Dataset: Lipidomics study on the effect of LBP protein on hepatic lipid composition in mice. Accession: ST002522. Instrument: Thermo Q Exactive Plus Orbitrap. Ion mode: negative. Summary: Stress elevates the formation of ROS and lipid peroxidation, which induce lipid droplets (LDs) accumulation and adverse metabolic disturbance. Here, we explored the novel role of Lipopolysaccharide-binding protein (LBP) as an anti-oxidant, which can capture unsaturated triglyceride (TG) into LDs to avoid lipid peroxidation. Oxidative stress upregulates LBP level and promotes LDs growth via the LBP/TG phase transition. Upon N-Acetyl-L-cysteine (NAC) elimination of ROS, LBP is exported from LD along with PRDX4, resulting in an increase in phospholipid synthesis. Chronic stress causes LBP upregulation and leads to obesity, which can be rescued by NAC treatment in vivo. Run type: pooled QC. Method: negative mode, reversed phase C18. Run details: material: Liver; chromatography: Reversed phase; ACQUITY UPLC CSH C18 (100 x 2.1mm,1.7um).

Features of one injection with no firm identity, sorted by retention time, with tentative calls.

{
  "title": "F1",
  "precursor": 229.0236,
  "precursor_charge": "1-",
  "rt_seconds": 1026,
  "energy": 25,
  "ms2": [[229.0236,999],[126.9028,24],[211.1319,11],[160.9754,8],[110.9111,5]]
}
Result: Reads as inorganic or metal-containing ion. This scan alone may not settle the call. Confidence 0.78.

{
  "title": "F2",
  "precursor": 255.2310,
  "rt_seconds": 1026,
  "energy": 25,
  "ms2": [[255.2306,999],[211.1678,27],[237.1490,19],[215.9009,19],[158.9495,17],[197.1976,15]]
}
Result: Best ion formula, uncertain: C16H31O2-.

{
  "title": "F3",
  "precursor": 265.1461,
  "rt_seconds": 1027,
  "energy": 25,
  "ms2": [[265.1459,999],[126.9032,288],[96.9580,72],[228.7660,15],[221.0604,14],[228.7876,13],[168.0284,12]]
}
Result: Best ion formula, uncertain: C12H25O4S-.

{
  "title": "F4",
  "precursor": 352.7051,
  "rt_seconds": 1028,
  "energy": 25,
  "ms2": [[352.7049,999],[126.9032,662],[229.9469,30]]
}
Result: Reads as inorganic or metal-containing ion. Confidence 0.65.

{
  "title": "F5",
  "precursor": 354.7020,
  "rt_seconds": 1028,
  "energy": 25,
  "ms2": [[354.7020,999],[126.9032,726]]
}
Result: Reads as inorganic or metal-containing ion. This scan alone may not settle the call. Confidence 0.78.

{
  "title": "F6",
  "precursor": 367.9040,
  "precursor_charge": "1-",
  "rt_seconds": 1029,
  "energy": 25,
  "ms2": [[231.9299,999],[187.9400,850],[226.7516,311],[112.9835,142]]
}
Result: Reads as inorganic or metal-containing ion. Confidence 0.80.

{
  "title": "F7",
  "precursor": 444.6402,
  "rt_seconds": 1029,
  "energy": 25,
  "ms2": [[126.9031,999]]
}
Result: Reads as inorganic or metal-containing ion. This scan alone may not settle the call. Confidence 0.78.

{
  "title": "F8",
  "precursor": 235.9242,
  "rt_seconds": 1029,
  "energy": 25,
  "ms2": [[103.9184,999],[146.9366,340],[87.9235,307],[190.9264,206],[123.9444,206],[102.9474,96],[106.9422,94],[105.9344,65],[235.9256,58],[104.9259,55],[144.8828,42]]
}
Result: Reads as inorganic or metal-containing ion. Confidence 0.80.

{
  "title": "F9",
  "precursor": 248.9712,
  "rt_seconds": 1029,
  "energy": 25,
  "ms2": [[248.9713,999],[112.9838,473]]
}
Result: Reads as inorganic or metal-containing ion. This scan alone may not settle the call. Confidence 0.78. The spectrum may be mixed.

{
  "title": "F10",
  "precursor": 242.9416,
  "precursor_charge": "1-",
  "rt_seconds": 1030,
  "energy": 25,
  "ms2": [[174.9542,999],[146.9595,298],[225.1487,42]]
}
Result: Reads as inorganic or metal-containing ion. This scan alone may not settle the call. Confidence 0.78. The spectrum may be mixed.

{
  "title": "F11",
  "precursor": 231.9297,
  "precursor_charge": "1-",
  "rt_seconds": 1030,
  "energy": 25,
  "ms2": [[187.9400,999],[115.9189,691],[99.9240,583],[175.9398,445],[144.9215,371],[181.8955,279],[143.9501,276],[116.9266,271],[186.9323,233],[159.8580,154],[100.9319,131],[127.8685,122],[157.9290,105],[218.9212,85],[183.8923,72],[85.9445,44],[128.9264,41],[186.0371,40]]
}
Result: Reads as inorganic or metal-containing ion. Confidence 0.80.

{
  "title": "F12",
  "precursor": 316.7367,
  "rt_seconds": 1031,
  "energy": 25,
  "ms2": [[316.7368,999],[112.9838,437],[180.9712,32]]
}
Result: Reads as inorganic or metal-containing ion. Confidence 0.80. The spectrum may be mixed.

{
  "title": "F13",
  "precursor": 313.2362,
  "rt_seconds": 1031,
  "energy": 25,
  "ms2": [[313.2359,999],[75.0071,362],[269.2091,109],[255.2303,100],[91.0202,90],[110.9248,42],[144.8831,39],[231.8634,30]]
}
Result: Best ion formula, uncertain: C18H33O4-. This scan alone may not settle the call.

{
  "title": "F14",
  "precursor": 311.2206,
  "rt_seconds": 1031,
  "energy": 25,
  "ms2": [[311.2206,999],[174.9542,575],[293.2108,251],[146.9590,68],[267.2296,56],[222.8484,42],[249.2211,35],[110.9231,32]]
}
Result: Best ion formula, uncertain: C18H31O4-.

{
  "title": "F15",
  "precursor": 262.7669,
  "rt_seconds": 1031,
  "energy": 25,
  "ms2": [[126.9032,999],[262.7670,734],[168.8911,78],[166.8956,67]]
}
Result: Reads as inorganic or metal-containing ion. Confidence 0.80.

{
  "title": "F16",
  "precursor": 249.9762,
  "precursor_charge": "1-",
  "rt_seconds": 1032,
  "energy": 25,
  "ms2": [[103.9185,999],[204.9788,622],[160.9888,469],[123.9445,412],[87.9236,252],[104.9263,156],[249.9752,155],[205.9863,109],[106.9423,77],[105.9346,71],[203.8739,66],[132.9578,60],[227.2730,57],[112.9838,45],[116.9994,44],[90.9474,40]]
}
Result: Reads as inorganic or metal-containing ion. Confidence 0.80.

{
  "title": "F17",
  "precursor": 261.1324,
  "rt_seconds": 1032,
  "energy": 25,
  "ms2": [[126.9031,999],[187.0958,983,"C9H15O4- loss of C3H6O2"],[261.1335,559,"C12H21O6- precursor"],[125.0954,505,"C8H13O-"]]
}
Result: Best ion formula, uncertain: C12H21O6-. This scan alone may not settle the call. Confidence 0.83.

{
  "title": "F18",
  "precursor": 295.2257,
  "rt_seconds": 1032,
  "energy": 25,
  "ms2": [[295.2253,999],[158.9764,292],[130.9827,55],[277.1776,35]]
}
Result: Best ion formula, uncertain: C18H31O3-. This scan alone may not settle the call.

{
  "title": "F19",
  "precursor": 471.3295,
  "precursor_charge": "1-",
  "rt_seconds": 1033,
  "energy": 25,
  "ms2": [[97.0638,999],[255.2305,733,"C16H31O2-"],[215.0911,446,"C10H15O5-"],[471.3320,420,"C26H47O7- precursor"],[159.0645,349,"C7H11O4-"],[233.1015,347,"C10H17O6-"],[84.0580,201],[326.0229,187]]
}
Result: Ion formula C26H47O7-; adduct and structure open. Confidence 0.99.
